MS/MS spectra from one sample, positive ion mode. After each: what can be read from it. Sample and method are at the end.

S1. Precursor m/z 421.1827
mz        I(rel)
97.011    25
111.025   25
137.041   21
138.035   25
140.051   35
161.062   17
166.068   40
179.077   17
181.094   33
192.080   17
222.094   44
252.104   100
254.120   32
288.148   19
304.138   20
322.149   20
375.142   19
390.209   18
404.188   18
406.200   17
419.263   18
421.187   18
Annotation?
Neutral losses: C2H6O to 375.142. Elutes at 2.9 min.

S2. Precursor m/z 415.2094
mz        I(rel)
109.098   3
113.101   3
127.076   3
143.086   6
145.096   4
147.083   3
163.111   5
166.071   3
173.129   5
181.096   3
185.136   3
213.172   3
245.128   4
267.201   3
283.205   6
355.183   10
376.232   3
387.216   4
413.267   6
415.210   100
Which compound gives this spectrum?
Ion formula probably C22H32NaO6+. Elutes at 3.6 min.

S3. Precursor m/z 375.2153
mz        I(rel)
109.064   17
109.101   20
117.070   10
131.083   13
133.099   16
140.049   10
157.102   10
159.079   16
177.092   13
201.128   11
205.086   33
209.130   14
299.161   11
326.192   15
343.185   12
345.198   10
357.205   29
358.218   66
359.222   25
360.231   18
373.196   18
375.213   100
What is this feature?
Ion formula probably C20H32NaO5+. Elutes at 3.2 min.

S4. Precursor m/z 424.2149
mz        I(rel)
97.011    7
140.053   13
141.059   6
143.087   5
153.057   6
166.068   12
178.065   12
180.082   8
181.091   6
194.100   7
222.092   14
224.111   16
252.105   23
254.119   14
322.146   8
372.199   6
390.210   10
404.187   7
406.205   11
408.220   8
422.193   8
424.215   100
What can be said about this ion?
Neutral losses: H2O to 406.205. Formula candidates: C22H34NO5S+ 0.76. Top candidate: [M+H]+ of C22H33NO5S. Assuming C22H34NO5S+: fragments: 406.205 C22H32NO4S+, 322.146 C17H24NO3S+, 252.105 C13H18NO2S+, 224.111 C12H18NOS+, 222.092 C15H12NO+, 194.100 C11H16NS+, 178.065 C13H8N+, 166.068 C9H12NS+, 140.053 C7H10NS+, 97.011 C5H5S+. Elutes at 2.9 min.

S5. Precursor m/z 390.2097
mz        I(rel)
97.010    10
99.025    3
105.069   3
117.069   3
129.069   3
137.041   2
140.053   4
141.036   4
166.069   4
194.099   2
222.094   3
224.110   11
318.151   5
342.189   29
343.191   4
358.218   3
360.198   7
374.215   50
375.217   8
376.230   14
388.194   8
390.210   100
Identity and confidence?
Ion formula probably C22H32NO3S+. The call may need more than this one scan. Elutes at 2.9 min.

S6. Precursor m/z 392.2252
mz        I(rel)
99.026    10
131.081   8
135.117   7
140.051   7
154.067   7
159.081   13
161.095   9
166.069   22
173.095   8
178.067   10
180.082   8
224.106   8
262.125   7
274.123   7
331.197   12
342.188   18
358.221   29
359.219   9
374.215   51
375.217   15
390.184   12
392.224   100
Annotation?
Neutral losses: H2O to 374.215. Fragments with one fitting formula: 135.117 C10H15+, 131.081 C5H11N2O2+. Elutes at 3.5 min.

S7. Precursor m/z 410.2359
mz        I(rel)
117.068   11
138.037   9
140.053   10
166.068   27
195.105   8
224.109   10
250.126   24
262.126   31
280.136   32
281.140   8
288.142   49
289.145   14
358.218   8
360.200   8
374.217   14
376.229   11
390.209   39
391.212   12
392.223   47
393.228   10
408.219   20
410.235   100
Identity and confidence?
Ion formula probably C22H36NO4S+. This scan alone may not settle the call. Elutes at 3.0 min.
Fragment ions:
- 138.037 C7H8NS+
- 140.053 C7H10NS+
- 166.068 C9H12NS+
- 195.105 C8H19O3S+
- 224.109 C12H18NOS+
- 250.126 C14H20NOS+
- 262.126 C15H20NOS+
- 280.136 C15H22NO2S+
- 360.200 C21H30NO2S+ (loss of CH6O2)
- 374.217 C22H32NO2S+ (loss of 2 H2O)
- 392.223 C22H34NO3S+ (loss of H2O)
- 410.235 C22H36NO4S+ precursor

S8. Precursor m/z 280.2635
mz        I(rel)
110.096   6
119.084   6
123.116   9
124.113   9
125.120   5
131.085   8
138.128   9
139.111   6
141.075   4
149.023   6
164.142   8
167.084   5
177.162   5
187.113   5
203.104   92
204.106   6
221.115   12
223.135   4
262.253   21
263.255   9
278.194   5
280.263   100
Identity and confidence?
Likely formula C18H33NO ([M+H]+, ion C18H34NO+). Elutes at 3.4 min.

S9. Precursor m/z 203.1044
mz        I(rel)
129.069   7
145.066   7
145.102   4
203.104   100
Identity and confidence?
Composition C11H16NaO2+; not identified further. Elutes at 3.3 min.
Fragment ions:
- 129.069 C10H9+ (loss of CH7NaO2)
- 145.102 C11H13+ (loss of H3NaO2)
- 203.104 C11H16NaO2+ precursor

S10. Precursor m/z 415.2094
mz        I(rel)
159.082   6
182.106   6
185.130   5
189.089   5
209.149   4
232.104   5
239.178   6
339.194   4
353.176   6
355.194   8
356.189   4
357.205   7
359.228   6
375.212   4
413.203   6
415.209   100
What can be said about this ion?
Ion formula probably C22H32NaO6+. Elutes at 3.6 min.

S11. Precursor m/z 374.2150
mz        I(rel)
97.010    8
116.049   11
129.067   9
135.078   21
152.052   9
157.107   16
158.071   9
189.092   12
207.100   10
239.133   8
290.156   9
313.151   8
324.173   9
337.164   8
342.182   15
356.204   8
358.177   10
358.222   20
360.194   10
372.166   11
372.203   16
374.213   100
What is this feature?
Neutral losses: H2O to 356.204. Fragments with one fitting formula: 158.071 C9H8N3+, 116.049 C8H6N+. Elutes at 2.9 min.

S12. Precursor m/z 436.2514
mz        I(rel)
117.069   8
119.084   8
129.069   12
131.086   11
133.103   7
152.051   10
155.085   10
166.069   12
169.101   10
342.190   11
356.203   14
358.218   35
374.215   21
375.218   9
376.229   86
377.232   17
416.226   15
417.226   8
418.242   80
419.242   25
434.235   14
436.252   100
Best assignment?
Ion formula probably C24H38NO4S+. Elutes at 3.2 min.
Fragment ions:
- 129.069 C10H9+
- 131.086 C10H11+
- 155.085 C12H11+
- 166.069 C9H12NS+
- 169.101 C13H13+
- 342.190 C21H28NOS+ (loss of C3H10O3)
- 356.203 C22H30NOS+ (loss of C2H8O3)
- 358.218 C22H32NOS+ (loss of C2H6O3)
- 374.215 C22H32NO2S+ (loss of C2H6O2)
- 376.229 C22H34NO2S+ (loss of C2H4O2)
- 418.242 C24H36NO3S+ (loss of H2O)
- 436.252 C24H38NO4S+ precursor

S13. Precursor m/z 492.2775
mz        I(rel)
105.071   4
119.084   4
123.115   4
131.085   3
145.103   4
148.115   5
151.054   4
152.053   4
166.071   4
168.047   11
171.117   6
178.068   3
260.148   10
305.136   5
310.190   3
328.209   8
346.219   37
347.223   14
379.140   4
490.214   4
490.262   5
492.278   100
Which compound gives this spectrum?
Ion formula probably C27H42NO5S+. This scan alone may not settle the call. Elutes at 3.2 min.
Fragment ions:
- 119.084 C9H11+
- 131.085 C10H11+
- 148.115 C7H18NS+
- 151.054 C12H7+
- 152.053 C8H10NS+
- 166.071 C5H12NO5+
- 168.047 C8H10NOS+
- 171.117 C13H15+
- 178.068 C10H12NS+
- 305.136 C17H21O5+
- 328.209 C21H30NS+
- 346.219 C21H32NOS+
- 492.278 C27H42NO5S+ precursor

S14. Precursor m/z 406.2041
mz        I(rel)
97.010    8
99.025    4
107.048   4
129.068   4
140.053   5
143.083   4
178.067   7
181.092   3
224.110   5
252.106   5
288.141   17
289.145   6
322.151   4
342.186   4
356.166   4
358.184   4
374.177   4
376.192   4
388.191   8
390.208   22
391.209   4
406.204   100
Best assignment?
Neutral losses: H2O to 388.191, CH2O to 376.192, CH4O to 374.177, CH2O2 + H2O to 342.186. Elutes at 2.9 min.

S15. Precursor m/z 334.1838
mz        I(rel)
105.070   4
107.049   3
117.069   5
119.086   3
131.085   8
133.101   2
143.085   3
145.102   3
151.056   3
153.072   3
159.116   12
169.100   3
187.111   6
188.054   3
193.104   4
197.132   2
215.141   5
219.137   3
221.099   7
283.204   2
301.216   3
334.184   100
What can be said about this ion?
Ion formula probably C19H28NO2S+. Elutes at 3.6 min.
Fragment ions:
- 105.070 C8H9+
- 107.049 C7H7O+
- 117.069 C9H9+
- 119.086 C9H11+
- 131.085 C10H11+
- 133.101 C10H13+
- 143.085 C11H11+
- 153.072 C9H13S+
- 159.116 C12H15+
- 169.100 C13H13+
- 187.111 C13H15O+
- 188.054 C11H10NS+
- 193.104 C12H17S+
- 197.132 C15H17+
- 219.137 C14H19O2+
- 221.099 C13H17OS+
- 334.184 C19H28NO2S+ precursor

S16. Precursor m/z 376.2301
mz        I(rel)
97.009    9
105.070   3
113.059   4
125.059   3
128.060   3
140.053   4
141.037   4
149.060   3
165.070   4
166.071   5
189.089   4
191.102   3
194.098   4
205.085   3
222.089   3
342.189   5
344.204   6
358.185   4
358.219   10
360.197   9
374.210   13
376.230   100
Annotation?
Neutral losses: H2O to 358.219, CH4O to 344.204. Fragments with one fitting formula: 105.070 C8H9+. Elutes at 2.9 min.

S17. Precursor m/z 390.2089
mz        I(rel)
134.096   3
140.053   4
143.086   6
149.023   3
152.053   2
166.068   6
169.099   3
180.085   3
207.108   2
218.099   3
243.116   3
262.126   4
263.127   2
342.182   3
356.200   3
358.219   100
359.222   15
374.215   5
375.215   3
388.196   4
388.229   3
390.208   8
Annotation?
Ion formula probably C22H32NO3S+. This ion alone may not settle the call. Elutes at 3.3 min.

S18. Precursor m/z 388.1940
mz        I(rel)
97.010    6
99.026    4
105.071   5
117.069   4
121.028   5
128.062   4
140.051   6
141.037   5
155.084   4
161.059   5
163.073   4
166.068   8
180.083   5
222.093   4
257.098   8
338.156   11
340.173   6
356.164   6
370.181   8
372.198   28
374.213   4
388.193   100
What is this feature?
Fragments with one fitting formula: 105.071 C8H9+. Elutes at 3.1 min.

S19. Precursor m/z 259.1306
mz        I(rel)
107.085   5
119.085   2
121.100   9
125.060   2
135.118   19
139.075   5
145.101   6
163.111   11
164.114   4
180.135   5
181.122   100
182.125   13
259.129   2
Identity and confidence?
Fragments with one fitting formula: 145.101 C11H13+, 107.085 C8H11+. Elutes at 3.3 min.

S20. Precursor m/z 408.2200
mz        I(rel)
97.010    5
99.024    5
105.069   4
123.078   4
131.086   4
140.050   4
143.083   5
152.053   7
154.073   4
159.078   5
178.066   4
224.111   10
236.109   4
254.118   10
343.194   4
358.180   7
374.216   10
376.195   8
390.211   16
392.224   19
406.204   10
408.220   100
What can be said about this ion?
Neutral losses: H2O to 390.211. Fragments with one fitting formula: 131.086 C10H11+, 105.069 C8H9+. Elutes at 2.8 min.

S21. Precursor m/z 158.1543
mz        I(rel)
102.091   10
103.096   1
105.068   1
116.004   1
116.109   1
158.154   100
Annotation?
Likely formula C9H19NO ([M+H]+, ion C9H20NO+). This scan alone may not settle the call. Elutes at 3.3 min.
Fragment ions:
- 102.091 C5H12NO+ (loss of C4H8)
- 158.154 C9H20NO+ precursor

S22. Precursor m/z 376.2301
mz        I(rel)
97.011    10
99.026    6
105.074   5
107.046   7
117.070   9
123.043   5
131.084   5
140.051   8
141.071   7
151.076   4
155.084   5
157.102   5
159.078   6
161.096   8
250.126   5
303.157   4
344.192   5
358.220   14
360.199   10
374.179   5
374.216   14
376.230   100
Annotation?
Neutral losses: H2O to 358.220. Fragments with one fitting formula: 157.102 C12H13+, 117.070 C9H9+. Elutes at 2.9 min.

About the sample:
Species: Cyanobacteria
Acquired on: maXis
Data set: Cyanobacteria Plate 32 33 34
